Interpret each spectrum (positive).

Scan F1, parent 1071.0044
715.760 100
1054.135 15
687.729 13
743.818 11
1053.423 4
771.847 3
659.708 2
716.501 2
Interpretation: Composition C69H132NO6+; not identified further. This scan alone may not settle the call. It comes off at 4525 s.

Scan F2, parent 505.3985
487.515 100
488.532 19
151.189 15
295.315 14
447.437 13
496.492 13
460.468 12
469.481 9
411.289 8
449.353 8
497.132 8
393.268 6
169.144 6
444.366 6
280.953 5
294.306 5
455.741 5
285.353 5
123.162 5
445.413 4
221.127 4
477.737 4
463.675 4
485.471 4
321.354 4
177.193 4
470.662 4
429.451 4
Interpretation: Ion formula probably C30H53N2O4+. This scan alone may not settle the call. Some main peaks are unassigned, so the spectrum may be mixed. It comes off at 4541 s.

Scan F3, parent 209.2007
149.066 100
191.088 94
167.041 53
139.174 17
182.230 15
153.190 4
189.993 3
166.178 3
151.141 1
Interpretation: Composition C13H25N2+; not identified further. This scan alone may not settle the call. Some main peaks are unassigned, so the spectrum may be mixed. It comes off at 4543 s.

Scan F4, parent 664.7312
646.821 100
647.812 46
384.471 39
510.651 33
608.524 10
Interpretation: Reads as inorganic or metal-containing ion. Confidence 0.65. It comes off at 4572 s.

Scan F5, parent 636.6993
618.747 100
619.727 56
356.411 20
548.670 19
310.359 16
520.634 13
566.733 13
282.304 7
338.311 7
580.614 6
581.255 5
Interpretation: Reads as inorganic or metal-containing ion. Confidence 0.65. It comes off at 4576 s.

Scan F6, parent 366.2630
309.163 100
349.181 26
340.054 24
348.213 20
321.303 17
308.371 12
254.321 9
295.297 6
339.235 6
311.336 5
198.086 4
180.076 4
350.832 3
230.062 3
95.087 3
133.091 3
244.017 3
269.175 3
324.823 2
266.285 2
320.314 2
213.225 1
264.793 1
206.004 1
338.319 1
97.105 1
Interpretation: Ion formula probably C21H36NO4+. Some main peaks are unassigned, so the spectrum may be mixed. It comes off at 4579 s.

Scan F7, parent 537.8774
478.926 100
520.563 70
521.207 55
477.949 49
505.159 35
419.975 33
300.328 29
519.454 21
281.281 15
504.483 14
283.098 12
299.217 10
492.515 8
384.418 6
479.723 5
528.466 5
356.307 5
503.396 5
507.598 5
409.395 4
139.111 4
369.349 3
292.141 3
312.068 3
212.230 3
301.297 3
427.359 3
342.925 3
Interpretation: Reads as inorganic or metal-containing ion. This scan alone may not settle the call. Confidence 0.78. It comes off at 4622 s.

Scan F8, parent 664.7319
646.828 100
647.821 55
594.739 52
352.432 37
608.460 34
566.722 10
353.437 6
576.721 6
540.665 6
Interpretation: Reads as inorganic or metal-containing ion. Confidence 0.80. It comes off at 4636 s.

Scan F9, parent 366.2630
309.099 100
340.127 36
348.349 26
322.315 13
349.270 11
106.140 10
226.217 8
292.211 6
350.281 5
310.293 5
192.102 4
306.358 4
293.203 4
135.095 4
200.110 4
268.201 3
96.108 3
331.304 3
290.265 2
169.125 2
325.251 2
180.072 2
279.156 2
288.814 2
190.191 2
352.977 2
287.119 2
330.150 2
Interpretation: Ion formula probably C21H36NO4+. Some main peaks are unassigned, so the spectrum may be mixed. It comes off at 4641 s.

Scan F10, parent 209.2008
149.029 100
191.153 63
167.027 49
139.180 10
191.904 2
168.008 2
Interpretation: Composition C13H25N2+; not identified further. This scan alone may not settle the call. Some main peaks are unassigned, so the spectrum may be mixed. It comes off at 4667 s.

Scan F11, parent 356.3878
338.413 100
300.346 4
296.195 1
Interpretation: Ion formula probably C23H50NO+. This scan alone may not settle the call. It comes off at 4674 s.

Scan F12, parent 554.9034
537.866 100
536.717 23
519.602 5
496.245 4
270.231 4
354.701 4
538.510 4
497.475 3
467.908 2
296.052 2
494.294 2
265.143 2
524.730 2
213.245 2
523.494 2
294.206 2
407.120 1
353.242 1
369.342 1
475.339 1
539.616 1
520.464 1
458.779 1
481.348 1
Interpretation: Reads as inorganic or metal-containing ion. This scan alone may not settle the call. Confidence 0.74. It comes off at 4727 s.

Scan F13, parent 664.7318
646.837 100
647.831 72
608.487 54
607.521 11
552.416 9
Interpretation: Reads as inorganic or metal-containing ion. Confidence 0.80. It comes off at 4766 s.

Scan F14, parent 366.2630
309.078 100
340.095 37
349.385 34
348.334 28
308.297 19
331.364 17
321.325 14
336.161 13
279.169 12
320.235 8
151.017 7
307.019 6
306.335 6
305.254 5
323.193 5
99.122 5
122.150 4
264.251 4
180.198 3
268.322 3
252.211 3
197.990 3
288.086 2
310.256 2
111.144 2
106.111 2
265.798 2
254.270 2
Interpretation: Ion formula probably C21H36NO4+. Some main peaks are unassigned, so the spectrum may be mixed. It comes off at 4769 s.

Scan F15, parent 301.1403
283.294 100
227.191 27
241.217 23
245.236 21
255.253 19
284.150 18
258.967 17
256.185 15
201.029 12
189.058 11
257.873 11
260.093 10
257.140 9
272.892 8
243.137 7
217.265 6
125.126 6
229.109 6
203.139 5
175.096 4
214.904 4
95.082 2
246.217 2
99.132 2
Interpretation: Ion formula probably C16H22NaO4+. This scan alone may not settle the call. Some main peaks are unassigned, so the spectrum may be mixed. It comes off at 4778 s.

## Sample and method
Source: Homo sapiens
MS platform: LTQ Orbitrap Velos
Study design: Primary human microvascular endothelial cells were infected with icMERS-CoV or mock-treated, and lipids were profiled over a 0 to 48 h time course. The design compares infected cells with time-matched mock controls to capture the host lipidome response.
This injection: extract: MPLEx chloroform phase (lipids); material: primary human microvascular endothelial cells; treatment: icMERS-CoV infection; method: lipidomics, positive mode, HSS T3 column, LTQ Orbitrap Velos; time: 24 h
Dataset: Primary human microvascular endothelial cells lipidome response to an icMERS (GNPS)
